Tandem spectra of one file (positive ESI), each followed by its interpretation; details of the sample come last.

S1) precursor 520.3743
95.0935 26
102.1275 12 C6H16N+
104.1081 39 C5H14NO+
129.0565 17
130.1575 31
184.0755 62 C12H10NO+
186.9604 16
243.1619 14
341.3010 16
348.3628 203 C24H46N+
366.3703 71
366.3987 17
383.3216 29 C26H41NO+•
414.2742 60
446.3448 19
477.3227 19
485.3655 33
502.3206 32
502.3698 106 C27H53NO5P+
503.2927 27
503.3164 42
520.3757 999 C27H55NO6P+ precursor
Best ion formula, uncertain: C27H55NO6P+. Likely class: Glycerophospholipids. Confidence 0.80. Observed at 4.0 min.

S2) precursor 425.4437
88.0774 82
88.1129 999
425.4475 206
Small ions: 88.1129 C5H14N+. Candidate ion formulas, none certain: C27H57N2O+ 0.19. Observed at 4.5 min.

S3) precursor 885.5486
184.0721 84
243.2047 39
267.2090 51 C13H32O3P+
341.3009 135
625.4841 38
625.5176 938
780.5481 156
780.5858 98
798.5408 45
798.5750 41
867.6163 38
885.5607 999 C47H82O13P+ precursor
Likely the lipid PI 38:5 (C47H81O13P, [M+H]+). Confidence 0.86. Observed at 4.3 min.

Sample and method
Organism or sample type: Rattus norvegicus
Genotype: high capacity runner
Treatment: ad libitum feeding
Material: plasma
Method: reversed phase LC-QTOF
Time: 52 weeks of diet
Feeding state: Fast
Dataset: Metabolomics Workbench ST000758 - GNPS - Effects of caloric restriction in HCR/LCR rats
